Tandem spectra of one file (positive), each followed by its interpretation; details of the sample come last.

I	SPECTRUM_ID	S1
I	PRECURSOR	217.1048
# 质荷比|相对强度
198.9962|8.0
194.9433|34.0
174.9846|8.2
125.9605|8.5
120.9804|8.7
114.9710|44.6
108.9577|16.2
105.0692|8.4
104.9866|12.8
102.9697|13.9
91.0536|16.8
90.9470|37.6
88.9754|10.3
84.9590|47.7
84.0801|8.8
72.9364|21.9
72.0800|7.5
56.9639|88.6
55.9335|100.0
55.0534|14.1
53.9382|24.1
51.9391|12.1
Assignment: Best ion formula, uncertain: C8H18NaO5+. This spectrum alone may not be enough to confirm it. Some main peaks are unassigned, so the spectrum may be mixed. Energy setting: 50.

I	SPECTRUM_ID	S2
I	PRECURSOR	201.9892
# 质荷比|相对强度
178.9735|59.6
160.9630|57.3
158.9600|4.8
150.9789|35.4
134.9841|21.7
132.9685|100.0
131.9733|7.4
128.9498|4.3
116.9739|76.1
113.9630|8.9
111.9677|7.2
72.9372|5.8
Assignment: Reads as inorganic or metal-containing ion. Energy setting: 15.

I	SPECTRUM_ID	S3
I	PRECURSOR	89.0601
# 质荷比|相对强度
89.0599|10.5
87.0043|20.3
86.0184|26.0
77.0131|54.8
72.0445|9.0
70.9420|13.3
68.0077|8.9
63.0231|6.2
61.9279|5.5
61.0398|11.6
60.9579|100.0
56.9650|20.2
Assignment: No confident formula. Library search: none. Energy setting: 20.

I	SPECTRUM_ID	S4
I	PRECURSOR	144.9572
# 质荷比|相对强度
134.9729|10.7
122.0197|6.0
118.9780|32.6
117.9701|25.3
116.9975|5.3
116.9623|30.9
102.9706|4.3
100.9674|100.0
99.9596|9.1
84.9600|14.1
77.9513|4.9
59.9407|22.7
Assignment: Reads as inorganic or metal-containing ion. Energy setting: 20.

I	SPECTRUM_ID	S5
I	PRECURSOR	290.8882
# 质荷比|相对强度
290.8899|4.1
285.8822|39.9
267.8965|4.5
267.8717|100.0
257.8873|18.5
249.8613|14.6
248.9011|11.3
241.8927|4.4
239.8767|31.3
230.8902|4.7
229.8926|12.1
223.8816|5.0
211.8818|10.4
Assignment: Reads as inorganic or metal-containing ion. Energy setting: 20.

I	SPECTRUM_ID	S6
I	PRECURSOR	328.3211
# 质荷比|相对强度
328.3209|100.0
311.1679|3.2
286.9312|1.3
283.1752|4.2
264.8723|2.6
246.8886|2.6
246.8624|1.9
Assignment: Best ion formula, uncertain: C20H42NO2+. Energy setting: 10.

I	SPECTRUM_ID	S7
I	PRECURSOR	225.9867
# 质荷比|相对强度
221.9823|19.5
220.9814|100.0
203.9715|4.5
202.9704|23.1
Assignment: Reads as inorganic or metal-containing ion. Energy setting: 10.

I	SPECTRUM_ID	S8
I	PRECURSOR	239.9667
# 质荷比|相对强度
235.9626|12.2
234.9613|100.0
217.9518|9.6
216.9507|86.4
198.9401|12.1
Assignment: Reads as inorganic or metal-containing ion. Energy setting: 10.

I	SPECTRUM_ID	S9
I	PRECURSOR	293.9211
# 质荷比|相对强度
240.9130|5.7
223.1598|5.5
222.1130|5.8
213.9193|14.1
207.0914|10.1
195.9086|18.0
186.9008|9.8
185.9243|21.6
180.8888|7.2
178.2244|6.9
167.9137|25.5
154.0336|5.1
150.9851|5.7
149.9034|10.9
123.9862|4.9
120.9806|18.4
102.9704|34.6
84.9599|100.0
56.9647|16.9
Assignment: Reads as inorganic or metal-containing ion. Energy setting: 60.

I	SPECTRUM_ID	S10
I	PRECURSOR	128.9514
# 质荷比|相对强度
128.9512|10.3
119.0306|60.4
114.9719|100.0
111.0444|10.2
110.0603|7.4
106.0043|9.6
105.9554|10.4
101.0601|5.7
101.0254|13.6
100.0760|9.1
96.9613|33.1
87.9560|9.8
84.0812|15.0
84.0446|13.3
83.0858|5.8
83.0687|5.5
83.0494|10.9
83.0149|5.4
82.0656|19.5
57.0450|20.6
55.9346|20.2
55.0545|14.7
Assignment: No confident formula. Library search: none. Energy setting: 20.

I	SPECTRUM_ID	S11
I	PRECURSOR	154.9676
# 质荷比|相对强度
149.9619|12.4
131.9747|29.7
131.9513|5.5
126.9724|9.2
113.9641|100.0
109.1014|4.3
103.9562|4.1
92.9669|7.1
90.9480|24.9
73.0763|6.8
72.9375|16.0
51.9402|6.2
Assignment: Reads as inorganic or metal-containing ion. Energy setting: 20.

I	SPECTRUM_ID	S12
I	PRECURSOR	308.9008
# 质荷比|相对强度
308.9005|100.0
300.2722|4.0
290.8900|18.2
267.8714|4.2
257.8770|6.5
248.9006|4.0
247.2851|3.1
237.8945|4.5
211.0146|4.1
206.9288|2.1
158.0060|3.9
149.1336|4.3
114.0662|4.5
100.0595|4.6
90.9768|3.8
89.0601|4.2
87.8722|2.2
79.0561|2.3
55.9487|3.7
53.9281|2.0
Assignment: Mass differences fit H2O to 290.8900. Small ions: 89.0601 C4H9O2+. No confident formula. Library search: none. Energy setting: 20.

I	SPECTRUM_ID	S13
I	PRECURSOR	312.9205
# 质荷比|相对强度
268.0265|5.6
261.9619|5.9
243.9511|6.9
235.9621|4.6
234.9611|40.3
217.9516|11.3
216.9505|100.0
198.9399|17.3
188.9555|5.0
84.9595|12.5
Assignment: Reads as inorganic or metal-containing ion. Energy setting: 25.

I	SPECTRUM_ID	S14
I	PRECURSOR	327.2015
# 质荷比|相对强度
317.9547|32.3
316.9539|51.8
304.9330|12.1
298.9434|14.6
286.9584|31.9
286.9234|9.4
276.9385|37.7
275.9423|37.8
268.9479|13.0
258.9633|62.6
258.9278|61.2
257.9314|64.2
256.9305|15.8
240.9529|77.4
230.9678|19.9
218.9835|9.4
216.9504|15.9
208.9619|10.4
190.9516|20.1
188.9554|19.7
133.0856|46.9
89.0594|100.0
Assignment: Tentatively heptaethylene glycol, OCCOCCOCCOCCOCCOCCOCCO (C14H30O8, [M+H]+). Some main peaks are unassigned, so the spectrum may be mixed. Energy setting: 25.

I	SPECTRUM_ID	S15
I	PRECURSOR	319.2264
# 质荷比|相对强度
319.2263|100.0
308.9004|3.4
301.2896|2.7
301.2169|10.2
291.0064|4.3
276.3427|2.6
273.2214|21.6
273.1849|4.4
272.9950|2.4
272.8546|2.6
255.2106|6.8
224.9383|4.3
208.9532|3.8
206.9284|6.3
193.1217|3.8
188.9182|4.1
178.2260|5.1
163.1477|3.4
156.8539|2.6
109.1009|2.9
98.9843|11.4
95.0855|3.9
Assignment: Best ion formula, uncertain: C20H31O3+. Energy setting: 20.

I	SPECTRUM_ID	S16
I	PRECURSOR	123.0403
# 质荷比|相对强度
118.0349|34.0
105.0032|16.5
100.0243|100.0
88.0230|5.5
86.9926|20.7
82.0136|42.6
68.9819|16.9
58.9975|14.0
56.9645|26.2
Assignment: Likely magnesium adduct ion: MgC4H7N2O+. Energy setting: 30.

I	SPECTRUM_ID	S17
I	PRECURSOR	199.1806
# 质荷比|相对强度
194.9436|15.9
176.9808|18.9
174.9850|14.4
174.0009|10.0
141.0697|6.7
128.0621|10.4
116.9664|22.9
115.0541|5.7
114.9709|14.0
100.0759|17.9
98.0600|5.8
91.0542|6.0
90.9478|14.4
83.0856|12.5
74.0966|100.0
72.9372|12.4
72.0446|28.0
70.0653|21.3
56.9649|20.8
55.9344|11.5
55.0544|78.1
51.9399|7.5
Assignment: Likely formula C11H22N2O ([M+H]+, ion C11H23N2O+). Energy setting: 60.
Assigned peaks: 100.0759 = C5H10NO+ (C6H13N lost) | 98.0600 = C5H8NO+ | 91.0542 = C7H7+ | 83.0856 = C6H11+ | 74.0966 = C4H12N+ | 72.0446 = C3H6NO+ | 70.0653 = C4H8N+ | 55.0544 = C4H7+
Ranked candidates for C11H22N2O [M+H]+: 0.29 3-cyclohexyl-1,1-diethylurea, CCN(CC)C(=O)NC1CCCCC1 | 0.04 1-butyl-3-cyclohexylurea, CCCCNC(=O)NC1CCCCC1 | 0.67 something else

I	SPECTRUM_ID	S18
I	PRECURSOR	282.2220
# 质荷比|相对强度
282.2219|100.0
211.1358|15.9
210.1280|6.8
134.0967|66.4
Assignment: Tentatively N-phenyl-4-(2,4,4-trimethylpentan-2-yl)aniline, CC(C)(C)CC(C)(C)c1ccc(Nc2ccccc2)cc1 (C20H27N, [M+H]+). Likely class: Benzene and substituted derivatives. Energy setting: 40.
Assigned peaks: 282.2219 = C20H28N+ precursor | 211.1358 = C15H17N+• | 210.1280 = C15H16N+ (C5H12 lost) | 134.0967 = C9H12N+
Ranked candidates for C20H27N [M+H]+: 0.57 N-phenyl-4-(2,4,4-trimethylpentan-2-yl)aniline, CC(C)(C)CC(C)(C)c1ccc(Nc2ccccc2)cc1 | 0.10 DBDPA, CC(C)(C)c1ccc(Nc2ccc(C(C)(C)C)cc2)cc1 | 0.06 4-(2-methylheptan-2-yl)-N-phenylaniline, CCCCCC(C)(C)c1ccc(Nc2ccccc2)cc1 | 0.27 something else

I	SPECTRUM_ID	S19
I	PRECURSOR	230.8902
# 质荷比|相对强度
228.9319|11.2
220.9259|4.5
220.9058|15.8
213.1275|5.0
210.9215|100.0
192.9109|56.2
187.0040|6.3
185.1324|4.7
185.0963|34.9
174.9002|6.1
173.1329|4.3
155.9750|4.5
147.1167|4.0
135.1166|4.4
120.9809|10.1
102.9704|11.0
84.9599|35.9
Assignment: Reads as inorganic or metal-containing ion. Energy setting: 20.

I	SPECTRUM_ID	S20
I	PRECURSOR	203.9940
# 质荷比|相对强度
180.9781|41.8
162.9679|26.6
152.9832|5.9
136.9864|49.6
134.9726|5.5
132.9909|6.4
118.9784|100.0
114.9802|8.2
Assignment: Reads as inorganic or metal-containing ion. Energy setting: 20.

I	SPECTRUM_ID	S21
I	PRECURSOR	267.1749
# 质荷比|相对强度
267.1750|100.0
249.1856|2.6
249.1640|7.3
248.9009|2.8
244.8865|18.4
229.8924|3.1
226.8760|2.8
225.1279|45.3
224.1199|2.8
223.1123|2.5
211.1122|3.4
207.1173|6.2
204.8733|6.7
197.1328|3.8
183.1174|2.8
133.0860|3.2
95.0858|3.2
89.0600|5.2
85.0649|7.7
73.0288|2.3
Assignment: Best ion formula, uncertain: C19H23O+. Energy setting: 20.
Assigned peaks: 267.1750 = C19H23O+ precursor | 249.1640 = C19H21+ (H2O lost) | 225.1279 = C16H17O+ (C3H6 lost) | 223.1123 = C16H15O+ (C3H8 lost) | 211.1122 = C15H15O+ (C4H8 lost) | 207.1173 = C16H15+ (C3H8O lost) | 197.1328 = C15H17+ (C4H6O lost) | 183.1174 = C14H15+ (C5H8O lost) | 95.0858 = C7H11+ | 85.0649 = C5H9O+

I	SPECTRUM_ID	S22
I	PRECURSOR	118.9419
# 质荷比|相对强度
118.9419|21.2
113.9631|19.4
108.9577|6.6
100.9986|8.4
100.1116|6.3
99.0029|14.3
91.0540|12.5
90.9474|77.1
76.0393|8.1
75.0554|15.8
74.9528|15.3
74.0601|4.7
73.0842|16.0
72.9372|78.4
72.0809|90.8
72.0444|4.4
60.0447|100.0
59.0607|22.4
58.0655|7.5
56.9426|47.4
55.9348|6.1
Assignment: Mass differences fit CO to 90.9474, CO2 to 74.9528, CH2O2 to 72.9372. No confident formula. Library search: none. Energy setting: 20.

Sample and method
Source given for the study: Homo sapiens
Data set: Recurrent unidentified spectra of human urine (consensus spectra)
